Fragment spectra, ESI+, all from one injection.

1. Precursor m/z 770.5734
strong (>30%): 184.073 [C5H15NO4P+] 770.569 [precursor]
weak (<5%): 185.077 464.324
-> Ion C43H81NO8P+, likely [M+H]+ of C43H80NO8P; structure open. Likely class: Glycerophospholipids. tR 372 s.

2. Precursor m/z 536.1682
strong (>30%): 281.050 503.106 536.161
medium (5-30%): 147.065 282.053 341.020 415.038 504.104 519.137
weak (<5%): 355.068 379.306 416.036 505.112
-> Likely siloxane background ion. tR 374 s.

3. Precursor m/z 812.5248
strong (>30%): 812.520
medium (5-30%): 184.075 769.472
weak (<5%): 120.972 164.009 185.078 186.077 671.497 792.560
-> Ion formula C45H76NNaO8P+; adduct and structure open. A better scan would help confirm this. tR 376 s.

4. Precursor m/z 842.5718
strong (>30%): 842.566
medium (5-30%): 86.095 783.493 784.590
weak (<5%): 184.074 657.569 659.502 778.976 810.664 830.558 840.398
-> Best ion formula, uncertain: C47H82NNaO8P+. Another ion of the same compound would help confirm this. tR 378 s.

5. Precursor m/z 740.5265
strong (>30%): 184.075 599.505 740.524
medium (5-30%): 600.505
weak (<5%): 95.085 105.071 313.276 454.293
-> Ion formula C41H75NO8P+; adduct and structure open. tR 380 s.

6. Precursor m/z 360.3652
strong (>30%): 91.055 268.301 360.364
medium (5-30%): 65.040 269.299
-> Ion formula C25H46N+; adduct and structure open. A better scan would help confirm this. tR 380 s.

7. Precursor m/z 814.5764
strong (>30%): 814.573 [precursor]
medium (5-30%): 86.094 184.072 755.500 [C43H73NaO7P+ loss of C3H9N]
weak (<5%): 97.101 [C7H13+] 185.076 186.078 188.077 401.239 610.522 631.506 673.514 756.508 761.555 796.697
-> Probably PC O-38:6, C46H82NO7P, as [M+Na]+. A better scan would help confirm this. tR 385 s.

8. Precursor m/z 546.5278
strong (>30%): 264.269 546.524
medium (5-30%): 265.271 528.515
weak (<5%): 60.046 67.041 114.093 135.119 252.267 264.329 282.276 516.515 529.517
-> Ion formula C36H68NO2+; adduct and structure open. tR 393 s.

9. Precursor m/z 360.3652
strong (>30%): 91.055 [C7H7+] 268.300 [C18H38N+ loss of C7H8] 360.364 [precursor]
weak (<5%): 65.039 269.302
-> [M]+ of C25H46N; a weak lead is Cetalkonium, CCCCCCCCCCCCCCCC[N+](C)(C)Cc1ccccc1 or something close to it. Likely class: Benzene and substituted derivatives. A better scan would help confirm this. tR 396 s.
Possible structures for C25H46N [M]+ (probability): Cetalkonium, CCCCCCCCCCCCCCCC[N+](C)(C)Cc1ccccc1: 0.61 | benzyl(trihexyl)azanium, CCCCCC[N+](CCCCCC)(CCCCCC)Cc1ccccc1: 0.04 | none of these: 0.35

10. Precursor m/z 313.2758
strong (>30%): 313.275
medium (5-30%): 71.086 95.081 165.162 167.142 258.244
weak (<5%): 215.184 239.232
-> Best ion formula, uncertain: C19H37O3+. tR 404 s.

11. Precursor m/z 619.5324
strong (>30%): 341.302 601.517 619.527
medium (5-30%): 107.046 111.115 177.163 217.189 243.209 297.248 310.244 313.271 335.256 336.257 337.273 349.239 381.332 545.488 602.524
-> Best ion formula, uncertain: C39H71O5+. tR 412 s.

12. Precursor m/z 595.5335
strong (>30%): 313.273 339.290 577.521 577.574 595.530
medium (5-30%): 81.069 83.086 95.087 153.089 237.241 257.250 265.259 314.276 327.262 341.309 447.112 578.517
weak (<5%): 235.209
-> Ion C37H71O5+, likely [M+H]+ of C37H70O5; structure open. tR 421 s.

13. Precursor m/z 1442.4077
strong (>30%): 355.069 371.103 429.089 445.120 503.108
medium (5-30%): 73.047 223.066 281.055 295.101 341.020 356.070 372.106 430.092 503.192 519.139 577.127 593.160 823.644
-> Likely siloxane background ion. tR 423 s.

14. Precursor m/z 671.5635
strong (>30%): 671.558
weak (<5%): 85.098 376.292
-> Best ion formula, uncertain: C41H76NaO5+. A better scan would help confirm this. tR 432 s.

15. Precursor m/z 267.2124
strong (>30%): 81.071 91.054 [C7H7+ loss of C13H20] 95.086 [C7H11+ loss of C13H16] 109.101 [C8H13+ loss of C12H14] 133.101 [C10H13+ loss of C10H14] 135.118 145.102 [C11H13+ loss of C9H14] 147.116 [C11H15+ loss of C9H12] 169.101 [C13H13+ loss of C7H14] 173.133 [C13H17+ loss of C7H10] 183.116 [C14H15+ loss of C6H12] 185.133 187.149 267.211 [precursor]
medium (5-30%): 79.056 119.084 121.103 161.131 [C12H17+ loss of C8H10]
-> Ion formula C20H27+; adduct and structure open. A better scan would help confirm this. tR 436 s.

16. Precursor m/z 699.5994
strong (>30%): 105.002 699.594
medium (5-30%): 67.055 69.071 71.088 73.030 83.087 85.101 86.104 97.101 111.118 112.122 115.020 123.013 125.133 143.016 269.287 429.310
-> Best ion formula, uncertain: C42H83O5S+. A better scan would help confirm this. tR 436 s.

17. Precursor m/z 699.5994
strong (>30%): 699.593 [precursor]
medium (5-30%): 83.086 [C6H11+] 105.001 [C3H5O2S+] 111.117 [C8H15+] 113.132 [C8H17+] 357.285 429.305 683.593
weak (<5%): 76.077 85.101 [C6H13+] 89.004 97.102 [C7H13+] 143.016 [C6H7O2S+] 413.308 [C24H45O3S+] 589.420 617.517 [C36H73O5S+ loss of C6H10] 681.598 681.658
-> Best ion formula, uncertain: C42H83O5S+. A better scan would help confirm this. tR 436 s.
Possible structures for C42H82O5S [M+H]+ (probability): octadecyl 3-(3-octadecoxy-3-oxopropyl)sulfinylpropanoate, CCCCCCCCCCCCCCCCCCOC(=O)CCS(=O)CCC(=O)OCCCCCCCCCCCCCCCCCC: 0.17 | none of these: 0.83

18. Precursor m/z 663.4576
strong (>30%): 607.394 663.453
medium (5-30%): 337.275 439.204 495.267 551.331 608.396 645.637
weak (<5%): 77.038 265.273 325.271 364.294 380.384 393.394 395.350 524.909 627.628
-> Ion formula C42H64O4P+; adduct and structure open. A better scan would help confirm this. tR 437 s.

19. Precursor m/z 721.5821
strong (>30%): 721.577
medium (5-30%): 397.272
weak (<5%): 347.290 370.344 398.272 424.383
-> Best ion formula, uncertain: C42H82NaO5S+. Another ion of the same compound would help confirm this. tR 441 s.

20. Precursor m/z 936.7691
strong (>30%): 575.505 [C40H65NO+•] 601.523
medium (5-30%): 117.068 175.147 [C13H19+] 211.149 243.209 283.202 289.187 319.264 591.499 617.517 623.507 639.500 640.500 663.498 [C43H67O5+] 665.505 901.720 919.735 [C59H99O7+ loss of NH3]
-> Best ion formula, uncertain: C59H102NO7+. tR 441 s.

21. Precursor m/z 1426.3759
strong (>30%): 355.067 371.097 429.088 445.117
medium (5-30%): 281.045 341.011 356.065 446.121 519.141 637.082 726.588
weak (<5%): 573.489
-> Likely siloxane background ion. tR 444 s.

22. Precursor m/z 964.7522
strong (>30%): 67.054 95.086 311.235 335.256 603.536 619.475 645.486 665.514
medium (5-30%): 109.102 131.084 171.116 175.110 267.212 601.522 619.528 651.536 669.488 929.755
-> Low-mass fragments fit 171.116 C13H15+, 67.054 C5H7+. tR 446 s.

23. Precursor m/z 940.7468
strong (>30%): 940.739 [precursor]
medium (5-30%): 595.474 [C42H61NO+•] 621.488 [C41H65O4+]
weak (<5%): 81.070 [C6H9+] 91.054 [C7H7+] 95.088 105.070 [C8H9+] 173.132 [C13H17+] 185.132 [C14H17+] 201.163 [C15H21+] 285.222 337.274 [C24H35N+•] 596.476 619.469 [C41H63O4+] 622.489 643.472 [C43H63O4+] 647.501 [C43H67O4+] 923.708 [C61H95O6+ loss of NH3]
-> Best ion formula, uncertain: C61H98NO6+. Likely class: Glycerolipids. tR 446 s.

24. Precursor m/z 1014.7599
strong (>30%): 1014.754 [precursor]
medium (5-30%): 93.068 201.159 225.163 [C17H21+] 293.149 311.236 [C22H31O+] 521.358 669.488 [C45H65O4+] 679.562 [C45H75O4+] 695.497 979.776 998.718 [C66H96NO6+ loss of CH4]
weak (<5%): 159.120 175.147 [C13H19+] 211.147 [C16H19+] 267.216 293.227 [C22H29+] 309.219
-> Best ion formula, uncertain: C67H100NO6+. tR 447 s.

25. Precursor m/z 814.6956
strong (>30%): 814.692 [precursor]
medium (5-30%): 184.072 [C9H12O4+•] 515.414 519.444 521.458 [C36H59NO+•] 541.428 543.443 547.472 [C35H63O4+] 569.461 797.666 [C51H89O6+ loss of NH3]
weak (<5%): 205.159 [C14H21O+] 242.197 283.227 [C17H31O3+] 285.239 549.490 [C38H63NO+•] 557.460 575.503 [C37H67O4+] 798.665
-> Best ion formula, uncertain: C51H92NO6+. Likely class: Glycerolipids. tR 449 s.

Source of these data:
Mass spectrometer: 6560 Q-TOF LC/MS
Study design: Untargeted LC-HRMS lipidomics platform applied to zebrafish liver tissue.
Sample: run type: pooled QC
Project: Lipidomics of zebrafish liver tissues
Accession: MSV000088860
